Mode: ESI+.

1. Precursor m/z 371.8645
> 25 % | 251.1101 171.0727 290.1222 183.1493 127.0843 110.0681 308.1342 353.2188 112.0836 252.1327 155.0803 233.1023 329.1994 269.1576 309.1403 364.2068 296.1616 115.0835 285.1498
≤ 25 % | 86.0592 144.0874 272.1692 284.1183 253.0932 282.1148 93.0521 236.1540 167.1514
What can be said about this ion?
Low-mass fragments fit 86.0592 C4H8NO+. Retention 2.9 min.

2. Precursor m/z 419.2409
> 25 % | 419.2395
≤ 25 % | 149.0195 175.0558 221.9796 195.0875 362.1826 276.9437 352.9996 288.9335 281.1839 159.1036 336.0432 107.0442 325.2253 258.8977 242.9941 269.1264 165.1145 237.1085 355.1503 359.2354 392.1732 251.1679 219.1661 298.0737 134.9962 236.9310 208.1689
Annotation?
Unassigned. Retention 5.8 min.

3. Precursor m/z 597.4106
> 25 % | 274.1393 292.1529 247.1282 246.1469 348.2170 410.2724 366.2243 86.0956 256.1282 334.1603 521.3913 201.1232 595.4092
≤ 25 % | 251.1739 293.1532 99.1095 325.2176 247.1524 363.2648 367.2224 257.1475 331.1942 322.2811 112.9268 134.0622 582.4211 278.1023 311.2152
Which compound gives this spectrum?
Low-mass fragments fit 86.0956 C5H12N+. Possible markers: 86.0956 (leucine or isoleucine immonium). Retention 9.0 min.

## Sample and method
Species named by the depositors: Homo sapiens
Acquired on: maXis
Preparation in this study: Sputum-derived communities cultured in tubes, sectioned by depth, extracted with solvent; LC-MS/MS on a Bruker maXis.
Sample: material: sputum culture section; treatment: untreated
Dataset: 3D WinCF Tubes
MassIVE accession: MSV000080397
